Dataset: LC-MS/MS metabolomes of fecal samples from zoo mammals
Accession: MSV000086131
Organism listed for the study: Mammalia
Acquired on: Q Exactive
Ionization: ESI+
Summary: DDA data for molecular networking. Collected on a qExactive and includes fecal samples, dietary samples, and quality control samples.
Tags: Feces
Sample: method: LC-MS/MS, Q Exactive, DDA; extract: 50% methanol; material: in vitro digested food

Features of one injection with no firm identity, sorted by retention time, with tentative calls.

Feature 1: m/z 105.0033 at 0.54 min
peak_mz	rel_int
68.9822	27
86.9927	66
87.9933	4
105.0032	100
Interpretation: Precursor loses H2O to 86.9927, 2 H2O to 68.9822.

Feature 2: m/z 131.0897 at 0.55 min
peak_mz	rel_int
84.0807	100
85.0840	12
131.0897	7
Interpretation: [M+H]+ of C6H11NO2; best candidate, uncertain: Pipecolic acid, O=C(O)C1CCCCN1. The selected precursor is its M+1 isotope peak. Confidence 0.59.

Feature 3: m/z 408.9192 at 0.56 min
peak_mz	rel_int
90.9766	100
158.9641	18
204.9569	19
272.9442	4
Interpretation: Likely inorganic or metal-containing ion. Confidence 0.80.

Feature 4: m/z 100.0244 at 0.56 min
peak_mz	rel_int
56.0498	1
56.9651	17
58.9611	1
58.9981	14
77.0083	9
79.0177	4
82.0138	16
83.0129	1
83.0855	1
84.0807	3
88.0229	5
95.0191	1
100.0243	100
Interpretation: Probably not a sample metabolite as such: magnesium adduct ion, MgC2H6NO2+. Confidence 0.65.

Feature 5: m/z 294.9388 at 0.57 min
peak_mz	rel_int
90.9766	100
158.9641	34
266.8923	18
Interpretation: Likely inorganic or metal-containing ion. Confidence 0.80.

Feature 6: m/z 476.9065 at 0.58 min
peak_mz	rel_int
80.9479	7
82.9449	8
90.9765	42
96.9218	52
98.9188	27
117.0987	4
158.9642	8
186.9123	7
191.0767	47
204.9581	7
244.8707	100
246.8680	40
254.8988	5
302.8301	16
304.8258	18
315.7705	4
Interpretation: Likely inorganic or metal-containing ion. Confidence 0.80.

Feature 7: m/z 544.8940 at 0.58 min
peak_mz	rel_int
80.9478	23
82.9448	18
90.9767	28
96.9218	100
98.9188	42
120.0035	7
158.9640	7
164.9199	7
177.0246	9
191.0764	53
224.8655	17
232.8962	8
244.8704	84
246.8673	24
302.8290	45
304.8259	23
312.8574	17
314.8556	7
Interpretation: Likely inorganic or metal-containing ion. Confidence 0.80.

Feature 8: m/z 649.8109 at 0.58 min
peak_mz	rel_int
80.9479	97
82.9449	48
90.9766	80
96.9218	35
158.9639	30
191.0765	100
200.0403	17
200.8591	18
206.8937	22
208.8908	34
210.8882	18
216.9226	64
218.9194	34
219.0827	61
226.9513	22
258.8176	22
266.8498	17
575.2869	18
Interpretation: Likely inorganic or metal-containing ion. Confidence 0.80.

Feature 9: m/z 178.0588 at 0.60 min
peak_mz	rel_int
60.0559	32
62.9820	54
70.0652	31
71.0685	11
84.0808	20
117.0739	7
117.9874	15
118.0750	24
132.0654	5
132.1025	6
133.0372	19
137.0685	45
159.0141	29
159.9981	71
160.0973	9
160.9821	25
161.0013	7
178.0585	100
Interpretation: Best ion formula, uncertain: C6H9N3NaO2+.

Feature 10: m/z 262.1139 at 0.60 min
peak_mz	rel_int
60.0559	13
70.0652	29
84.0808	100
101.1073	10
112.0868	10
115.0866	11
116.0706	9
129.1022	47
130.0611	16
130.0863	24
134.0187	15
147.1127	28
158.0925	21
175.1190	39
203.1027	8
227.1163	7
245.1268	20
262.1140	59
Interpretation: By mass alone: 158.0925 C6H12N3O2+.

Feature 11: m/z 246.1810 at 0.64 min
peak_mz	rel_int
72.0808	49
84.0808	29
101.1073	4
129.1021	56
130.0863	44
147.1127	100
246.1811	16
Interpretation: [M+H]+ of C11H23N3O3; a weak lead is Valyllysine, CC(C)C(N)C(=O)NC(CCCCN)C(=O)O or something close to it. Class: Carboxylic acids and derivatives. Confidence 0.62.
Structure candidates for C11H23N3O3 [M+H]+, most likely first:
- Valyllysine, CC(C)C(N)C(=O)NC(CCCCN)C(=O)O 0.62
- something else 0.38
Peak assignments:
- 72.0808: C4H10N+
- 84.0808: C5H10N+
- 101.1073: C5H13N2+
- 129.1021: C6H13N2O+
- 130.0863: C6H12NO2+
- 147.1127: C6H15N2O2+ (loss of C5H9NO)
- 246.1811: C11H24N3O3+ (precursor)

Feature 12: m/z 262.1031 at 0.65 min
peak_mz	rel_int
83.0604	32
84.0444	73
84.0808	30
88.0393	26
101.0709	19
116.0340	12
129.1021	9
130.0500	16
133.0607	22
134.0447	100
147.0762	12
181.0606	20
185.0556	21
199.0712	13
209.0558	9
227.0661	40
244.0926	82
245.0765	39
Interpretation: [M+H]+ of C9H15N3O6; a weak lead is Gln-Asp, NC(=O)CCC(N)C(=O)NC(CC(=O)O)C(=O)O or something close to it. Class: Carboxylic acids and derivatives. Confidence 0.51.
Structure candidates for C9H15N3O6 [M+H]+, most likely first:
- Gln-Asp, NC(=O)CCC(N)C(=O)NC(CC(=O)O)C(=O)O 0.51
- aspartylglutamine, NC(=O)CCC(NC(=O)C(N)CC(=O)O)C(=O)O 0.04
- glu-asn, NC(=O)CC(NC(=O)C(N)CCC(=O)O)C(=O)O 0.03
- something else 0.42
Peak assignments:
- 83.0604: C4H7N2+
- 84.0444: C4H6NO+
- 84.0808: C5H10N+
- 88.0393: C3H6NO2+
- 101.0709: C4H9N2O+
- 116.0340: C4H6NO3+
- 129.1021: C6H13N2O+
- 130.0500: C5H8NO3+
- 133.0607: C4H9N2O3+
- 134.0447: C4H8NO4+
- 147.0762: C5H11N2O3+
- 181.0606: C8H9N2O3+ (loss of CH7NO3)
- 185.0556: C7H9N2O4+ (loss of C2H7NO2)
- 199.0712: C8H11N2O4+ (loss of CH5NO2)
- 209.0558: C9H9N2O4+ (loss of 2 H2O + NH3)
- 227.0661: C9H11N2O5+ (loss of H2O + NH3)
- 244.0926: C9H14N3O5+ (loss of H2O)
- 245.0765: C9H13N2O6+ (loss of NH3)

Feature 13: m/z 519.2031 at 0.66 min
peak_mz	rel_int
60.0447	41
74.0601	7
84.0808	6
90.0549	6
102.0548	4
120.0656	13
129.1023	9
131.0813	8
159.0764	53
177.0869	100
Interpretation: Formula candidates: C18H35N2O15+, score 0.50. If C18H35N2O15+: fragments: 177.0869 C6H13N2O4+, 159.0764 C6H11N2O3+, 131.0813 C5H11N2O2+, 129.1023 C6H13N2O+, 120.0656 C4H10NO3+, 102.0548 C4H8NO2+, 90.0549 C3H8NO2+, 84.0808 C5H10N+, 74.0601 C3H8NO+, 60.0447 C2H6NO+.

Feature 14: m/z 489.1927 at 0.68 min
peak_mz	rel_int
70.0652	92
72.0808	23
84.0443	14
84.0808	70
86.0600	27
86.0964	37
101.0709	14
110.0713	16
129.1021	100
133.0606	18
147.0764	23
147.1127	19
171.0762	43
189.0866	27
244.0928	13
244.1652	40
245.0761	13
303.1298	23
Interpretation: By mass alone: 171.0762 C7H11N2O3+, 147.1127 C6H15N2O2+, 147.0764 C5H11N2O3+, 129.1021 C6H13N2O+, 110.0713 C5H8N3+, 101.0709 C4H9N2O+, 86.0964 C5H12N+, 86.0600 C4H8NO+, 84.0808 C5H10N+, 84.0443 C4H6NO+, 72.0808 C4H10N+, 70.0652 C4H8N+.

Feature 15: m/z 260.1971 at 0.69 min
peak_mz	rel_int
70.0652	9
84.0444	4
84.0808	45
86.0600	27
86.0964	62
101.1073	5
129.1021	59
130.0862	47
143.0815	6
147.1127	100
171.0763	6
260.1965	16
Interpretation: Likely formula C12H25N3O3 ([M+H]+, ion C12H26N3O3+). Confidence 0.98.
Structure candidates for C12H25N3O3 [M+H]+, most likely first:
- isoleucyl-lysine, CCC(C)C(N)C(=O)NC(CCCCN)C(=O)O 0.20
- leucyllysine, CC(C)CC(N)C(=O)NC(CCCCN)C(=O)O 0.12
- something else 0.68
Peak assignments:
- 70.0652: C4H8N+
- 84.0444: C4H6NO+
- 84.0808: C5H10N+
- 86.0600: C4H8NO+
- 86.0964: C5H12N+
- 101.1073: C5H13N2+
- 129.1021: C6H13N2O+
- 130.0862: C6H12NO2+
- 143.0815: C6H11N2O2+
- 147.1127: C6H15N2O2+
- 260.1965: C12H26N3O3+ (precursor)

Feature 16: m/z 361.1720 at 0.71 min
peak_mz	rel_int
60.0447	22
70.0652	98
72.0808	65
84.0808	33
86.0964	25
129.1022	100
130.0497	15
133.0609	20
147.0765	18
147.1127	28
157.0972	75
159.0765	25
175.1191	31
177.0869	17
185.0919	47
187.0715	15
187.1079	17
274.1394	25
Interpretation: Likely formula C14H24N4O7 ([M+H]+, ion C14H25N4O7+). Confidence 0.88.
Peak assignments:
- 60.0447: C2H6NO+
- 70.0652: C4H8N+
- 72.0808: C4H10N+
- 84.0808: C5H10N+
- 86.0964: C5H12N+
- 129.1022: C6H13N2O+
- 130.0497: C5H8NO3+
- 133.0609: C4H9N2O3+
- 147.0765: C5H11N2O3+
- 147.1127: C6H15N2O2+
- 157.0972: C7H13N2O2+
- 159.0765: C6H11N2O3+
- 175.1191: C6H15N4O2+
- 177.0869: C6H13N2O4+
- 185.0919: C8H13N2O3+
- 187.0715: C7H11N2O4+
- 187.1079: C8H15N2O3+
- 274.1394: C11H20N3O5+ (loss of C3H5NO2)

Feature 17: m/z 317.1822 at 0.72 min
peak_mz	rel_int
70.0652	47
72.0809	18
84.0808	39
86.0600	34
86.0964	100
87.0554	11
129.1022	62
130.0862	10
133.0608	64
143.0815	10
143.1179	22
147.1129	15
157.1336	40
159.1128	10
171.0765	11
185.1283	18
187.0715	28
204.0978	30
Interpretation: [M+H]+ of C13H24N4O5; a weak lead is Ile-Ala-Asn, CCC(C)C(N)C(=O)NC(C)C(=O)NC(CC(N)=O)C(=O)O or something close to it. Class: Polypeptides. Confidence 0.51.
Structure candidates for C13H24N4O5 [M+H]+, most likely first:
- Ile-Ala-Asn, CCC(C)C(N)C(=O)NC(C)C(=O)NC(CC(N)=O)C(=O)O 0.41
- something else 0.59
Peak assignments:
- 70.0652: C4H8N+
- 72.0809: C4H10N+
- 84.0808: C5H10N+
- 86.0600: C4H8NO+
- 86.0964: C5H12N+
- 87.0554: C3H7N2O+
- 129.1022: C6H13N2O+
- 130.0862: C6H12NO2+
- 133.0608: C4H9N2O3+
- 143.0815: C6H11N2O2+
- 143.1179: C7H15N2O+
- 147.1129: C6H15N2O2+
- 157.1336: C8H17N2O+
- 159.1128: C7H15N2O2+
- 171.0765: C7H11N2O3+
- 185.1283: C9H17N2O2+
- 187.0715: C7H11N2O4+
- 204.0978: C7H14N3O4+

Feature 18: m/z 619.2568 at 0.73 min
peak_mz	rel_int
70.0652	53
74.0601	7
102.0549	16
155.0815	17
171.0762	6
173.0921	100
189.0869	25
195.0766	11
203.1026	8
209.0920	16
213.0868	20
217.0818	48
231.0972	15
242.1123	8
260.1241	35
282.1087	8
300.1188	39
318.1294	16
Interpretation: Likely formula C24H38N6O13 ([M+H]+, ion C24H39N6O13+). Class: Polypeptides. A better scan would help confirm this. Confidence 0.92.
Structure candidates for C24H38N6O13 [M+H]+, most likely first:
- CC(O)C(NC(=O)C(N)CCC(=O)O)C(=O)NC(CCC(=O)O)C(=O)N1CCCC1C(=O)NCC(=O)NC(CO)C(=O)O (in silico) 0.14
- something else 0.86
Peak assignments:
- 70.0652: C4H8N+
- 74.0601: C3H8NO+
- 102.0549: C4H8NO2+
- 155.0815: C7H11N2O2+
- 171.0762: C7H11N2O3+
- 173.0921: C7H13N2O3+
- 189.0869: C7H13N2O4+
- 195.0766: C9H11N2O3+
- 203.1026: C8H15N2O4+
- 209.0920: C10H13N2O3+
- 213.0868: C9H13N2O4+
- 217.0818: C8H13N2O5+
- 231.0972: C9H15N2O5+
- 260.1241: C10H18N3O5+
- 282.1087: C12H16N3O5+
- 300.1188: C12H18N3O6+
- 318.1294: C12H20N3O7+

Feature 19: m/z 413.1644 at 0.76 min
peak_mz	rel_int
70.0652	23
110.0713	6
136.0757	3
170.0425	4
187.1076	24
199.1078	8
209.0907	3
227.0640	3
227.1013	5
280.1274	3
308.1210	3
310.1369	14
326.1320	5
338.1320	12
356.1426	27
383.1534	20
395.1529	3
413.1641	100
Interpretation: Best ion formula, uncertain: C15H26N4NaO8+. Confidence 0.68.
Structure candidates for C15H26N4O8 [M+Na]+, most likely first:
- CC(C)C(NC(=O)C(N)CO)C(=O)NC(CCC(=O)O)C(=O)NCC(=O)O (in silico) 0.13
- something else 0.87
Peak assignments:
- 70.0652: C4H8N+
- 110.0713: C5H8N3+
- 136.0757: C8H10NO+
- 170.0425: C5H9NNaO4+
- 187.1076: C8H15N2O3+
- 199.1078: C9H15N2O3+
- 227.0640: C7H12N2NaO5+
- 280.1274: C11H19N3NaO4+
- 308.1210: C12H19N3NaO5+
- 310.1369: C12H21N3NaO5+
- 326.1320: C12H21N3NaO6+ (loss of C3H5NO2)
- 338.1320: C13H21N3NaO6+ (loss of C2H5NO2)
- 356.1426: C13H23N3NaO7+ (loss of C2H3NO)
- 383.1534: C14H24N4NaO7+ (loss of CH2O)
- 395.1529: C15H24N4NaO7+ (loss of H2O)
- 413.1641: C15H26N4NaO8+ (precursor)

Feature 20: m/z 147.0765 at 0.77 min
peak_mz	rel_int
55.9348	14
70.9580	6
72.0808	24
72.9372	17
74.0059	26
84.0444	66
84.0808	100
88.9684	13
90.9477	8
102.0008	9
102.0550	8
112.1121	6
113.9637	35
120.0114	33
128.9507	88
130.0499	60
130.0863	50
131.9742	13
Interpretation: Ion formula C5H11N2O3+; adduct and structure open.

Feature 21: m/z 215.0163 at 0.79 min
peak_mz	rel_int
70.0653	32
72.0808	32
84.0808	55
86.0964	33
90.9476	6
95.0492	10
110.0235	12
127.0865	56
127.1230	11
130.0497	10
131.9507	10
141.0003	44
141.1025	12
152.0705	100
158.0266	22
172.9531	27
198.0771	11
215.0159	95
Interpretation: By mass alone: 110.0235 C5H4NO2+.

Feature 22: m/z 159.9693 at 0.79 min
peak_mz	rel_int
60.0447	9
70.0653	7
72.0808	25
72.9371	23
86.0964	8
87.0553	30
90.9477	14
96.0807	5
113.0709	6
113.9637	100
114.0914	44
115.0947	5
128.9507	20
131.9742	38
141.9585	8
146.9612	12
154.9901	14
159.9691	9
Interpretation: Likely inorganic or metal-containing ion. Confidence 0.80.

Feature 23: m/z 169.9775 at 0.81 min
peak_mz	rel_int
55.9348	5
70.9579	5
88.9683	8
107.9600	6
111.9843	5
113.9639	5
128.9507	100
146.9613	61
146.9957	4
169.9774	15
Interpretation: Likely inorganic or metal-containing ion. Confidence 0.80.

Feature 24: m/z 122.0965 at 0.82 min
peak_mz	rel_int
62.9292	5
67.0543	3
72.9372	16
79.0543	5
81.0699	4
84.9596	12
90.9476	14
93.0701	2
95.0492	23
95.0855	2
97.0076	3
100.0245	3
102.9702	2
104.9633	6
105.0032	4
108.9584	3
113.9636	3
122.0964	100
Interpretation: Best ion formula, uncertain: C8H12N+. This ion alone may not settle the call.

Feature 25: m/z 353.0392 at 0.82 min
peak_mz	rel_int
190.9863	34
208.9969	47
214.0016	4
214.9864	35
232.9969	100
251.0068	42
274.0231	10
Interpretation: Likely metal adduct ion. Confidence 0.55.
